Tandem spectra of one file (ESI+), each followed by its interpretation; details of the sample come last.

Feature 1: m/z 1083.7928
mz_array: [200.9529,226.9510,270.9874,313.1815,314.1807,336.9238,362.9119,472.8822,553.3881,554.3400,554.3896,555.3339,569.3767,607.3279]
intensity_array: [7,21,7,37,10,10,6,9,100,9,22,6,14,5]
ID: Tentative composition C60H116NaO10S2+. This ion alone may not settle the call. Much of the strong signal is not assigned to this ion. Retention 8.9 min.

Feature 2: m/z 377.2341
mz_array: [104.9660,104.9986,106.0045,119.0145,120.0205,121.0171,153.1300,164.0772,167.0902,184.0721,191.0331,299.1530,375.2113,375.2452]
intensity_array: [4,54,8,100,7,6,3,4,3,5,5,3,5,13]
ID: Tentative composition C19H37O5S+. This ion alone may not settle the call. Much of the strong signal is not assigned to this ion. Retention 6.7 min.

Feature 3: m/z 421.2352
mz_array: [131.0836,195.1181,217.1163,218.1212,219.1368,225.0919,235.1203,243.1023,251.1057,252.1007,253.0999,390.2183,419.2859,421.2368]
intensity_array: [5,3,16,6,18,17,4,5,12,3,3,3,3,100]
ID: Tentative composition C27H33O4+. Retention 6.9 min.

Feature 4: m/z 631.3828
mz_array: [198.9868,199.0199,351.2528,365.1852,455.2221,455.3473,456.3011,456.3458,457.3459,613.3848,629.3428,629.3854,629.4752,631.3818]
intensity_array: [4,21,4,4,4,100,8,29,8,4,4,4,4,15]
annotation: [null,"C6H8NaO6+",null,null,null,"C28H48NaO3+",null,null,null,null,null,null,null,"C34H56NaO9+ precursor"]
ID: Likely formula C34H56O9 ([M+Na]+, ion C34H56NaO9+). Retention 6.6 min.

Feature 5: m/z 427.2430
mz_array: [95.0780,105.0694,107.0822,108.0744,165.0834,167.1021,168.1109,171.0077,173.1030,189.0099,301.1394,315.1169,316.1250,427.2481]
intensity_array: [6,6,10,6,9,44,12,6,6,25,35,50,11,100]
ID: Tentative composition C24H36NaO5+. This scan alone may not settle the call. Retention 7.2 min.

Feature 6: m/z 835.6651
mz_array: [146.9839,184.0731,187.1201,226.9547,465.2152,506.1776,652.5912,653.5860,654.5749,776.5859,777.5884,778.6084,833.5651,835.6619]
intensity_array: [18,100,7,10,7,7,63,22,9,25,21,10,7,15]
annotation: ["C4H4O4P+","C5H15NO4P+",null,null,null,null,null,null,null,null,"C45H82N2O6P+ (C4H10 lost)","C46H85NO6P+ (C3H7N lost)",null,"C49H92N2O6P+ precursor"]
ID: Likely formula C49H91N2O6P ([M+H]+, ion C49H92N2O6P+). Likely class: Sphingolipids. Retention 7.6 min.

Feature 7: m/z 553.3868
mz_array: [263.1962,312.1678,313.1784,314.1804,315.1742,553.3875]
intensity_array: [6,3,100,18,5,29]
annotation: ["C15H28NaO2+",null,"C15H30NaO3S+",null,null,"C30H58NaO5S+ precursor"]
ID: Likely formula C30H58O5S ([M+Na]+, ion C30H58NaO5S+). Retention 8.8 min.
Structure candidates for C30H58O5S [M+Na]+, most likely first: Didodecyl 3,3'-sulphinylbispropionate, CCCCCCCCCCCCOC(=O)CC[S+]([O-])CCC(=O)OCCCCCCCCCCCC 0.37; other 0.63

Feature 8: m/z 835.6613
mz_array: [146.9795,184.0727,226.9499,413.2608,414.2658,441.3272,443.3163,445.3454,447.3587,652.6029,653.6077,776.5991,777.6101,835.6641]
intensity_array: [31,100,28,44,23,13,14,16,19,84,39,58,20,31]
annotation: [null,null,null,null,null,null,null,null,null,null,null,null,"C45H87NaO6P+ (C2H6N2 lost)","C47H93N2NaO6P+ precursor"]
ID: Tentative composition C47H93N2NaO6P+. Retention 8.2 min.

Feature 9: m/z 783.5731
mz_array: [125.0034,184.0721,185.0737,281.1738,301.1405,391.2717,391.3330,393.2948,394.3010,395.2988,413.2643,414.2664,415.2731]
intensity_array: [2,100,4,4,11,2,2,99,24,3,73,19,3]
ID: A weak lead: PC 36:4, C44H80NO8P, [M+H]+. What was isolated is the M+1 isotope of that ion. Retention 8.2 min.

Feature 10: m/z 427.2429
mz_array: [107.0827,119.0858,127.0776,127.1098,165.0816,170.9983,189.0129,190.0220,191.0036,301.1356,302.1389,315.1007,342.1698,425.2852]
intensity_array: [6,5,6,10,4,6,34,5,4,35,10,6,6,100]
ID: Tentative composition C24H36NaO5+. This scan alone may not settle the call. Much of the strong signal is not assigned to this ion. Retention 7.3 min.

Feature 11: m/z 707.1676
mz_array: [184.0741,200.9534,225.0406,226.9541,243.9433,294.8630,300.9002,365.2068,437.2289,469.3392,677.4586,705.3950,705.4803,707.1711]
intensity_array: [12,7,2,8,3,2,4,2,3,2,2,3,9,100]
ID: Likely siloxane background ion. This scan alone may not settle the call. Retention 8.6 min.

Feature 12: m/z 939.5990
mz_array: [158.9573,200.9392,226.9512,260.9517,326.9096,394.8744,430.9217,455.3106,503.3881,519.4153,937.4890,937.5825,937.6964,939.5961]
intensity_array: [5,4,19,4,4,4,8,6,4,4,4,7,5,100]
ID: Tentative composition C56H84NaO10+. This ion alone may not settle the call. Retention 8.6 min.

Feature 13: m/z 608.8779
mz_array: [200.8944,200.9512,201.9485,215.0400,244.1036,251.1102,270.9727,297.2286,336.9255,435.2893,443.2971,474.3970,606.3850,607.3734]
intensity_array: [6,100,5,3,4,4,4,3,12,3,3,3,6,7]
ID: Likely inorganic or metal-containing ion. Retention 8.4 min.

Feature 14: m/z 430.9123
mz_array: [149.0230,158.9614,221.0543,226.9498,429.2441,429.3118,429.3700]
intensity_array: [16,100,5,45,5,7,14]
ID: Likely inorganic or metal-containing ion. Retention 8.6 min.

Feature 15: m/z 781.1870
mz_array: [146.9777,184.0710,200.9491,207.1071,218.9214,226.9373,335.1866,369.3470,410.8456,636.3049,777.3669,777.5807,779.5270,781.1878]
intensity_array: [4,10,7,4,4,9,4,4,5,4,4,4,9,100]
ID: Likely siloxane background ion. This scan alone may not settle the call. Retention 9.0 min.

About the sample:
Source given for the study: animalia
MS platform: maXis
Preparation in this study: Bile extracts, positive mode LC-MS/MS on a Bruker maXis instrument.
Run details: material: intestine; method: positive mode LC-MS/MS, maXis
Dataset: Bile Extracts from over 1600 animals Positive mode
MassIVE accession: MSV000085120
